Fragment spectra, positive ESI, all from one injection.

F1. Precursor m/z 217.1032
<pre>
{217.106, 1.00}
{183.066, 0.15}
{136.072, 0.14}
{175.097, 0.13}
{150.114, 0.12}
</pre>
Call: Likely inorganic or metal-containing ion. A better scan would help confirm this. tR 520 s.

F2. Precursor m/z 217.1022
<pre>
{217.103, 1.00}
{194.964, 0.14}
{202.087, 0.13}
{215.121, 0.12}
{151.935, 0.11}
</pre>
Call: Likely inorganic or metal-containing ion. A better scan would help confirm this. tR 546 s.

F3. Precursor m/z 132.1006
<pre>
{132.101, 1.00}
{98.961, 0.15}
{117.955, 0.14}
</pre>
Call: Composition C6H14NO2+; not identified further. A better scan would help confirm this. tR 526 s.

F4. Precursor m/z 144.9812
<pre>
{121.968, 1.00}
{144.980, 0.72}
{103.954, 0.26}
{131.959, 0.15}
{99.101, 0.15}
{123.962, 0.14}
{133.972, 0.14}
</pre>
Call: Likely inorganic or metal-containing ion. tR 545 s.

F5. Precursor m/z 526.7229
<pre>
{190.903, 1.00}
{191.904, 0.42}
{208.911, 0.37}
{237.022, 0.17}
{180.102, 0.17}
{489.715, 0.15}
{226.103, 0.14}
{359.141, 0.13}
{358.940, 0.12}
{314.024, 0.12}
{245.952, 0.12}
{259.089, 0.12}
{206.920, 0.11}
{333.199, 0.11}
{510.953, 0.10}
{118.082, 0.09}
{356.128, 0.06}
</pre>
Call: Likely inorganic or metal-containing ion. A better scan would help confirm this. tR 545 s.

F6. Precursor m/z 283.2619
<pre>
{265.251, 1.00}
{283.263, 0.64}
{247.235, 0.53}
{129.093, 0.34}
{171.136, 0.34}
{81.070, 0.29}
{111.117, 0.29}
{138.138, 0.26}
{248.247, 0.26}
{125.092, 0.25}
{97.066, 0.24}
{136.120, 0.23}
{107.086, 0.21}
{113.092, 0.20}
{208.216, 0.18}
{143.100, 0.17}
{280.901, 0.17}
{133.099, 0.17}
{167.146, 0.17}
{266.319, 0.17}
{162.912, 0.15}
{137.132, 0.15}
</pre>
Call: C18H35O2+; most likely C18H34O2 as [M+H]+. No structure assigned. Some main peaks are unassigned, so the spectrum may be mixed. tR 463 s.

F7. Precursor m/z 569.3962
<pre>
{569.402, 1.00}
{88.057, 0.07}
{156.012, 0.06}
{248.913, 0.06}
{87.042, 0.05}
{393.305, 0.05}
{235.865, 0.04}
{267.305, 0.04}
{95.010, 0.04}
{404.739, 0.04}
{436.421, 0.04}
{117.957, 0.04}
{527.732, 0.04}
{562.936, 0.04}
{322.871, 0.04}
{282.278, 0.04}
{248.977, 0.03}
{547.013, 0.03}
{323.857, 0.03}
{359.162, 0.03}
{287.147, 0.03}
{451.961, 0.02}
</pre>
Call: Tentative composition C30H58NaO8+. This ion alone may not settle the call. tR 463 s.

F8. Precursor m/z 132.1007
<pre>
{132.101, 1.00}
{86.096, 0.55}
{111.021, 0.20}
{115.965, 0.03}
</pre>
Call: C6H14NO2+; most likely C6H13NO2 as [M+H]+. No structure assigned. A better scan would help confirm this. tR 535 s.
Possible structures for C6H13NO2 [M+H]+ (probability): Isoleucine, CCC(C)C(N)C(=O)O: 0.25; Leucine, CC(C)CC(N)C(=O)O: 0.03; other: 0.72
Peak formulas, by exact mass: 132.101 C6H14NO2+ (precursor); 86.096 C5H12N+ (CH2O2 lost)

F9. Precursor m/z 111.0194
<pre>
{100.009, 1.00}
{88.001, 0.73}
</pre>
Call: Tentative composition C2H8O3P+. A better scan would help confirm this. tR 519 s.

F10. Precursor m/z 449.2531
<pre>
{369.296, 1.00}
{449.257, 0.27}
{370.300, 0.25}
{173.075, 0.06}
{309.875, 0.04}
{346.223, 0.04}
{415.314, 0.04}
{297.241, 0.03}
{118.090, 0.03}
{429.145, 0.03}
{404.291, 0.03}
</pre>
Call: C20H42NaO7S+; most likely C20H42O7S as [M+Na]+. No structure assigned. A better scan would help confirm this. tR 425 s.
Possible structures for C20H42O7S [M+Na]+ (probability): 2-[2-(2-tetradecoxyethoxy)ethoxy]ethyl hydrogen sulfate, CCCCCCCCCCCCCCOCCOCCOCCOS(=O)(=O)O: 0.39; 1-[2-(2-dodecoxyethoxy)ethoxy]butan-2-yl hydrogen sulfate, CCCCCCCCCCCCOCCOCCOCC(CC)OS(=O)(=O)O: 0.03; other: 0.58
Peak formulas, by exact mass: 449.257 C20H42NaO7S+ (precursor); 369.296 C20H42NaO4+ (SO3 lost)

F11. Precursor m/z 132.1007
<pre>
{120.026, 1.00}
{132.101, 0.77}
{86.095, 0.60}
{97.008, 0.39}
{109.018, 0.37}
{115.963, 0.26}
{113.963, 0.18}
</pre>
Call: Composition C6H14NO2+; not identified further. A better scan would help confirm this. Some main peaks are unassigned, so the spectrum may be mixed. tR 496 s.

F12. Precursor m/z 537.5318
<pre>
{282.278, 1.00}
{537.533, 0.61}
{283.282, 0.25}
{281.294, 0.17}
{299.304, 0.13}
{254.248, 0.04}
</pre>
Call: Tentatively N-[2-(hexadecanoylamino)ethyl]hexadecanamide, CCCCCCCCCCCCCCCC(=O)NCCNC(=O)CCCCCCCCCCCCCCC or a related isomer (C34H68N2O2, [M+H]+). tR 533 s.
Possible structures for C34H68N2O2 [M+H]+ (probability): N-[2-(hexadecanoylamino)ethyl]hexadecanamide, CCCCCCCCCCCCCCCC(=O)NCCNC(=O)CCCCCCCCCCCCCCC: 0.67; other: 0.33
Peak formulas, by exact mass: 537.533 C34H69N2O2+ (precursor); 299.304 C18H39N2O+; 282.278 C18H36NO+; 281.294 C18H37N2+; 254.248 C16H32NO+

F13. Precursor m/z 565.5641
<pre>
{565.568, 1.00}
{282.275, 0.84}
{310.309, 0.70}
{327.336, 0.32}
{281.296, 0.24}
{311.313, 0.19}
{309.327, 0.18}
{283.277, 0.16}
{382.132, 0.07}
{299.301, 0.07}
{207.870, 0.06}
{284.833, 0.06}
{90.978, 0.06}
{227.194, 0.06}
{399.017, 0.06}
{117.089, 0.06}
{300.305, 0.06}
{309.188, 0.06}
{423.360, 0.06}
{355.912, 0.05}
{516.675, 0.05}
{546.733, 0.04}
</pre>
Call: Composition C36H73N2O2+; not identified further. A better scan would help confirm this. tR 518 s.
Peak formulas, by exact mass: 565.568 C36H73N2O2+ (precursor); 327.336 C20H43N2O+; 310.309 C20H40NO+; 309.327 C20H41N2+; 281.296 C18H37N2+

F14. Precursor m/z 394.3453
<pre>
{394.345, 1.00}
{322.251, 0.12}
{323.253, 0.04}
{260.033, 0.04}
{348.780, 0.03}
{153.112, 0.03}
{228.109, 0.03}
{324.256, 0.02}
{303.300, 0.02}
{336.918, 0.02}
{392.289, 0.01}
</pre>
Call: Tentative composition C28H44N+. A better scan would help confirm this. tR 539 s.

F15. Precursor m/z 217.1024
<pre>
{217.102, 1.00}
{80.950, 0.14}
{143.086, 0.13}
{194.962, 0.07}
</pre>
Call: Likely inorganic or metal-containing ion. A better scan would help confirm this. tR 545 s.

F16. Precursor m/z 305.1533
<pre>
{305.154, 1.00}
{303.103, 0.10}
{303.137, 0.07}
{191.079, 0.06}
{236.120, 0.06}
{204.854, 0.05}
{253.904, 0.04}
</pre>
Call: Tentative composition C16H22ClN4+. tR 495 s.

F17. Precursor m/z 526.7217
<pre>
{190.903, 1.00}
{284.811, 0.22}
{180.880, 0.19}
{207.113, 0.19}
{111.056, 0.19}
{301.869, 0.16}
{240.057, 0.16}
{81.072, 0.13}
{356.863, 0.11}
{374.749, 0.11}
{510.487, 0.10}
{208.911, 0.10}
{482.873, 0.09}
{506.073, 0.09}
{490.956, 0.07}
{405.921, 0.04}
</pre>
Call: Likely inorganic or metal-containing ion. A better scan would help confirm this. tR 533 s.

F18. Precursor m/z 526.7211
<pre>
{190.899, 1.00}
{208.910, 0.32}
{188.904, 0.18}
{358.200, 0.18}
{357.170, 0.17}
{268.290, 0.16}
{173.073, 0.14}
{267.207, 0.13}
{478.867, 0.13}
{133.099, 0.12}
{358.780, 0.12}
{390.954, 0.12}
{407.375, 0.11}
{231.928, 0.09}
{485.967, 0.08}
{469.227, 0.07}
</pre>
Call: Likely inorganic or metal-containing ion. A better scan would help confirm this. tR 542 s.

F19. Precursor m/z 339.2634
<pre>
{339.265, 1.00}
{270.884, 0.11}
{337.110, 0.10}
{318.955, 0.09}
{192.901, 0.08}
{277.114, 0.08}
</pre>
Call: Tentative composition C22H36NaO+. This ion alone may not settle the call. tR 495 s.

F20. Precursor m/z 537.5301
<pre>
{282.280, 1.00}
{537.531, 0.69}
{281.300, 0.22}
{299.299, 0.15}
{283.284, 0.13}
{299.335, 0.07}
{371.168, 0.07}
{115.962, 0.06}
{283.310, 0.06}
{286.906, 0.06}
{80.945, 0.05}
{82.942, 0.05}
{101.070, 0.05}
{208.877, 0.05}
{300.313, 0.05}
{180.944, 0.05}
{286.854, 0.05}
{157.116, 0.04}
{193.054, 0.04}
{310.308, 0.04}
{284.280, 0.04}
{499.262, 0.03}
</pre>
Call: Likely N-[2-(hexadecanoylamino)ethyl]hexadecanamide, CCCCCCCCCCCCCCCC(=O)NCCNC(=O)CCCCCCCCCCCCCCC or a close isomer (C34H68N2O2, [M+H]+). tR 531 s.
Possible structures for C34H68N2O2 [M+H]+ (probability): N-[2-(hexadecanoylamino)ethyl]hexadecanamide, CCCCCCCCCCCCCCCC(=O)NCCNC(=O)CCCCCCCCCCCCCCC: 0.71; other: 0.29
Peak formulas, by exact mass: 537.531 C34H69N2O2+ (precursor); 310.308 C20H40NO+; 299.335 C20H43O+; 283.310 C18H39N2+; 282.280 C18H36NO+; 101.070 C4H9N2O+

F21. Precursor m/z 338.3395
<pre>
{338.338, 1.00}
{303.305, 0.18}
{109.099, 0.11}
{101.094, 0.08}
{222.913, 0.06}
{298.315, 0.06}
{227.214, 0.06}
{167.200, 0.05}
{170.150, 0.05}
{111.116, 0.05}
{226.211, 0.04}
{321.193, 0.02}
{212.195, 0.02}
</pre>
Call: Composition C22H44NO+; not identified further. A better scan would help confirm this. tR 505 s.

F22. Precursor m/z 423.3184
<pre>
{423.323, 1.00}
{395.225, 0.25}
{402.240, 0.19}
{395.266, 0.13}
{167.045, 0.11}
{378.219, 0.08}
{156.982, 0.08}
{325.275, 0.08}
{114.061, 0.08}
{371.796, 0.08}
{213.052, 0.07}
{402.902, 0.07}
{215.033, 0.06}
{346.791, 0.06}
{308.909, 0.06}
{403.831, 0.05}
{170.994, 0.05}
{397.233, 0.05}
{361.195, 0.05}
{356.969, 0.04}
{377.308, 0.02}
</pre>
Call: Tentative composition C27H44NaO2+. This ion alone may not settle the call. tR 491 s.

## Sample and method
Species: Homo sapiens
Acquired on: maXis
Run details: material: facial skin swab; clinical group: healthy; method: C18 reverse phase, ESI positive, maXis; extract: ethanol-water 1:1
Study: Shiseido skin samples
Tags: skin, beauty products
